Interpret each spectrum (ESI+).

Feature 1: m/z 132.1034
86.097:999[C5H12N+ loss of CH2O2] 87.100:226 97.955:194 115.958:207 120.968:244 132.100:869[C6H14NO2+ (precursor)]
Annotation: Ion formula probably C6H14NO2+. Class: Carboxylic acids and derivatives. Estimated probability 0.52. RT = 8.4 min.
Ranked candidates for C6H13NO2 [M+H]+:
  Leucine, CC(C)CC(N)C(=O)O, p=0.27
  other, p=0.73

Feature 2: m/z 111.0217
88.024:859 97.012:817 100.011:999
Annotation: Ion formula probably C2H8O3P+. A better scan would help confirm this. RT = 8.4 min

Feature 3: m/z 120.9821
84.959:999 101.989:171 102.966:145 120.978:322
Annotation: Reads as calcium adduct ion (CaCH5O4+). A better scan would help confirm this. Estimated probability 0.78. RT = 5.6 min

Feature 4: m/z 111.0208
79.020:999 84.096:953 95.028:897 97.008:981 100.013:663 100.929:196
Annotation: Ion formula probably C2H8O3P+. A better scan would help confirm this. Much of the strong signal is not assigned to this ion. RT = 8.2 min

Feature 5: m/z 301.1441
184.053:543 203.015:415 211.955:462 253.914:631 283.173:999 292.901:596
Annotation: The ion is C16H22NaO4+. This ion alone may not settle the call. RT = 6.3 min

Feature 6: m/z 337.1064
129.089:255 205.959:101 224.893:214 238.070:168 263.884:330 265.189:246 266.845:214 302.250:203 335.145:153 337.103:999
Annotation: Ion formula probably C18H18NaO5+. This ion alone may not settle the call. RT = 5.6 min

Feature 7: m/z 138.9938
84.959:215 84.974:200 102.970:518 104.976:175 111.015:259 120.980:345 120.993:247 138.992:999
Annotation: Reads as calcium adduct ion (CaCH7O5+). A better scan would help confirm this. Estimated probability 0.82. RT = 5.9 min

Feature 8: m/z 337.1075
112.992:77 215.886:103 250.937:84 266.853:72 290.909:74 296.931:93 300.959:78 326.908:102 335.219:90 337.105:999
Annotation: Ion formula probably C18H18NaO5+. This ion alone may not settle the call. RT = 5.4 min

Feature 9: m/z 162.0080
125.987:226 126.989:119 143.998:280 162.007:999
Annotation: Reads as inorganic or metal-containing ion. A better scan would help confirm this. Estimated probability 0.75. RT = 5.4 min

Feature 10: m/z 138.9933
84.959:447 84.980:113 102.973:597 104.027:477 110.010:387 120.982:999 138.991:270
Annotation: Reads as calcium adduct ion (CaCH7O5+). Estimated probability 0.86. RT = 5.9 min

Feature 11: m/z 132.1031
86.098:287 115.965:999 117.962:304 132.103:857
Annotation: Ion formula probably C6H14NO2+. Much of the strong signal is not assigned to this ion. RT = 8.3 min

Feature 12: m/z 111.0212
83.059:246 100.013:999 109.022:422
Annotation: Ion formula probably C2H8O3P+. A better scan would help confirm this. Much of the strong signal is not assigned to this ion. RT = 8.3 min

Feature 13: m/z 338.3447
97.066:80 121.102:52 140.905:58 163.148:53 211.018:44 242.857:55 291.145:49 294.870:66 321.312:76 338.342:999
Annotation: Ion formula probably C22H44NO+. A better scan would help confirm this. RT = 8.4 min

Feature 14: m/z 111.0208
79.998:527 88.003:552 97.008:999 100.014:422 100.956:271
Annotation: Ion formula probably C2H8O3P+. RT = 8.3 min

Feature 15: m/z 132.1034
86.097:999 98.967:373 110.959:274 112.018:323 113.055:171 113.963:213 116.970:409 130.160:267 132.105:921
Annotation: Precursor loses CH2O2 to 86.097. RT = 7.3 min

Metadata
Organism or sample type: Homo sapiens
Instrument: maXis
Method: C18 reverse phase, ESI positive, maXis
Extract: ethanol-water 1:1
Material: facial skin swab
Clinical group: healthy
Data set: Shiseido skin samples
Keywords: skin, beauty products
